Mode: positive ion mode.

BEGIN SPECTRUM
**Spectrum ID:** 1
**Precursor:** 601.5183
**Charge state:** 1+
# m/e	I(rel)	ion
93.070	13	C7H9+
95.085	47	C7H11+
97.101	15	C7H13+
107.085	11	C8H11+
109.101	26	C8H13+
111.117	6	C8H15+
113.096	5	C7H13O+
121.101	23	C9H13+
123.117	12	C9H15+
133.101	5	C10H13+
135.117	21	C10H15+
137.132	11	C10H17+
139.112	7	C9H15O+
147.117	7	C11H15+
149.132	12	C11H17+
151.148	5	C11H19+
161.133	7	C12H17+
163.148	9	C12H19+
247.242	6	C18H31+
263.237	6	C18H31O+
265.252	16	C18H33O+
601.518	100	precursor
END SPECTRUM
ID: Likely formula C39H70O5 ([M+H-H2O]+, ion C39H69O4+). Estimated probability 0.83. Eluted at 15.6 min.

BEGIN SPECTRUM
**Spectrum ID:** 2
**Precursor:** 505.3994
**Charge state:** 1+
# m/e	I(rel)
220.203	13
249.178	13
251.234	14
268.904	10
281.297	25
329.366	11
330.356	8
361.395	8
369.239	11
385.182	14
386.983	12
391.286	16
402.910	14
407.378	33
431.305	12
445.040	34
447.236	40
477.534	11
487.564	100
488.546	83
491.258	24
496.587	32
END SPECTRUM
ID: Ion formula probably C30H53N2O4+. This scan alone may not settle the call. Much of the strong signal is not assigned to this ion. Eluted at 15.6 min.

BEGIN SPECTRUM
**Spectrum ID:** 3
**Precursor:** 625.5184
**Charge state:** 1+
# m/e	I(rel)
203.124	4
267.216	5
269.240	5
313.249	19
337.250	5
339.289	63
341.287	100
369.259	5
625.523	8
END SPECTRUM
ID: Ion formula C41H69O4+; adduct and structure open. This scan alone may not settle the call. Eluted at 15.8 min.

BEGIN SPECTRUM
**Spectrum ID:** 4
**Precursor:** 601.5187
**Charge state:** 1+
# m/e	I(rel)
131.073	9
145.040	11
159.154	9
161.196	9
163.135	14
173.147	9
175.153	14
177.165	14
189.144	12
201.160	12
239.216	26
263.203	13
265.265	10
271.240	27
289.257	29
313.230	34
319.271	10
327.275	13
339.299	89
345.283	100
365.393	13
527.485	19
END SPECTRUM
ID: Ion formula probably C39H69O4+. Much of the strong signal is not assigned to this ion. Eluted at 15.8 min.

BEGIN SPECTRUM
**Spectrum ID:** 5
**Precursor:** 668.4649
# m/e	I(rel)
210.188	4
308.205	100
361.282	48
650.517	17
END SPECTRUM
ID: Ion formula C37H67NO7P+; adduct and structure open. This scan alone may not settle the call. Eluted at 15.8 min.

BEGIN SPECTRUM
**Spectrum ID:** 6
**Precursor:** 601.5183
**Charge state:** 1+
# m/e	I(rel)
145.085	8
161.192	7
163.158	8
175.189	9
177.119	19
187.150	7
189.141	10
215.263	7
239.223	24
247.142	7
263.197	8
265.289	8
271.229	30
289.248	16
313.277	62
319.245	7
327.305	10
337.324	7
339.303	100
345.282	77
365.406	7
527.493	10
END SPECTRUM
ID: Ion formula probably C39H69O4+. This scan alone may not settle the call. Eluted at 16.0 min.

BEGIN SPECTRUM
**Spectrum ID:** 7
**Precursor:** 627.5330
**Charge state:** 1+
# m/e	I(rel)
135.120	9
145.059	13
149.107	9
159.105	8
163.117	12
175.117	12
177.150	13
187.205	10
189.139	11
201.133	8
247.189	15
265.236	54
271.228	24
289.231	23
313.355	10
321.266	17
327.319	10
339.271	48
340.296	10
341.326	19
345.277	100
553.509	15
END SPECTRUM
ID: Ion formula probably C41H71O4+. Eluted at 16.0 min.

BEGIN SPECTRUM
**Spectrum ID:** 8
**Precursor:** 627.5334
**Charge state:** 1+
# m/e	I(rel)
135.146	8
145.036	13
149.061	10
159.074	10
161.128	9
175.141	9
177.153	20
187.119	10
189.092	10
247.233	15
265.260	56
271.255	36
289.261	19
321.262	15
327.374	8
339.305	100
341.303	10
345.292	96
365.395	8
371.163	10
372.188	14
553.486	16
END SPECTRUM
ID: Ion formula C41H71O4+; adduct and structure open. This scan alone may not settle the call. Much of the strong signal is not assigned to this ion. Eluted at 16.2 min.

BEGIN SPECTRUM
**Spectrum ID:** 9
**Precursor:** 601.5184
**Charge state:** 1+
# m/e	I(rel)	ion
91.054	6	C7H7+
93.070	23	C7H9+
95.085	32	C7H11+
97.101	9	C7H13+
105.070	5	C8H9+
107.085	17	C8H11+
109.101	23	C8H13+
119.085	6	C9H11+
121.101	21	C9H13+
123.117	13	C9H15+
131.086	7	C10H11+
135.117	15	C10H15+
137.133	5	C10H17+
145.101	5	C11H13+
149.133	6	C11H17+
159.117	6	C12H15+
205.195	14	C15H25+
239.237	13	C16H31O+
271.242	9	C20H31+
313.274	100	C19H37O3+
367.284	10	C22H39O4+
601.519	52	precursor
END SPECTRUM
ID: Ion formula probably C39H69O4+. Eluted at 16.3 min.

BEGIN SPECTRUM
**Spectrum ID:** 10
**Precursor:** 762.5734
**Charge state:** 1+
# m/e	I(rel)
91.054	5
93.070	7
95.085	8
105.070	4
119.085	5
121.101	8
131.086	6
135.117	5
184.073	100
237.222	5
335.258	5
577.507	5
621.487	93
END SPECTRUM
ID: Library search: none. Formula: undetermined. Fragments with one fitting formula: 135.117 C10H15+, 131.086 C10H11+, 121.101 C9H13+, 95.085 C7H11+, 93.070 C7H9+. Eluted at 16.5 min.

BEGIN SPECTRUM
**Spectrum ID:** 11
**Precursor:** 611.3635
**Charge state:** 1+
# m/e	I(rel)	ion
443.177	12	C28H28O3P+
499.239	100	C32H36O3P+
555.302	24	C36H44O3P+
END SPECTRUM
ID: Ion formula probably C40H52O3P+. Likely class: Benzene and substituted derivatives. Estimated probability 0.66. Eluted at 16.5 min.
Possible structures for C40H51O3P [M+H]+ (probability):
  0.10 CC(C)(C)c1ccc(OP(Oc2ccc(-c3ccccc3)cc2)Oc2ccc(C(C)(C)C)cc2C(C)(C)C)c(C(C)(C)C)c1 (in silico)
  0.90 none of these

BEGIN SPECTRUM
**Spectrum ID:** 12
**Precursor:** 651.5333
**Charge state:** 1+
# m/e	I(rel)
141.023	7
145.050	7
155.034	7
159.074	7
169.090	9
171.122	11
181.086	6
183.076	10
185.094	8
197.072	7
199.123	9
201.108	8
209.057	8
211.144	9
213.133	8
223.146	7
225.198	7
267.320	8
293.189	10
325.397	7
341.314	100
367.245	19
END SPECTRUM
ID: Ion formula C43H71O4+; adduct and structure open. This scan alone may not settle the call. Much of the strong signal is not assigned to this ion. Eluted at 16.6 min.

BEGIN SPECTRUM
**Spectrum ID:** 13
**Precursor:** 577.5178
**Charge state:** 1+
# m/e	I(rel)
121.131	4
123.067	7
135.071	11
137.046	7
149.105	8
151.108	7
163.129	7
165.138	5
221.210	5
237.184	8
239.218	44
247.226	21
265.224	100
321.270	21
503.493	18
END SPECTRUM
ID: Ion formula C37H69O4+; adduct and structure open. This scan alone may not settle the call. Eluted at 16.6 min.

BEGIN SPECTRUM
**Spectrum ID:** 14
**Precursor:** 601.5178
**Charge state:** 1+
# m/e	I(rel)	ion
91.054	12	C7H7+
93.070	47	C7H9+
95.085	60	C7H11+
97.064	9	C6H9O+
97.101	16	C7H13+
107.085	30	C8H11+
109.101	38	C8H13+
111.117	9	C8H15+
121.101	36	C9H13+
123.117	23	C9H15+
131.085	11	C10H11+
135.117	21	C10H15+
137.133	8	C10H17+
145.101	11	C11H13+
159.117	11	C12H15+
177.164	22	C13H21+
205.195	12	C15H25+
239.237	9	C16H31O+
243.211	10	C18H27+
313.274	76	C19H37O3+
341.305	100	C21H41O3+
601.518	90	precursor
END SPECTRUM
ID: Ion formula probably C39H69O4+. Eluted at 16.7 min.

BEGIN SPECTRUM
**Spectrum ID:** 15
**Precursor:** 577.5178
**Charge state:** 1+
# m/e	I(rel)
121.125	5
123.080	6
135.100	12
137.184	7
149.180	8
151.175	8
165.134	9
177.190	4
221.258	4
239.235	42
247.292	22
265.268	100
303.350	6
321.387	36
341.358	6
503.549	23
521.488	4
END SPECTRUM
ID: Ion formula C37H69O4+; adduct and structure open. This scan alone may not settle the call. Eluted at 17.0 min.

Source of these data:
Organism or sample type: Homo sapiens
Acquired on: LTQ Orbitrap Velos
Strain: Huh7 cell line
Method: positive ion mode lipidomics, LC-MS/MS
Material: cultured cells (lipid extract)
Treatment: mock infection
Time: 48 h post infection
Dataset: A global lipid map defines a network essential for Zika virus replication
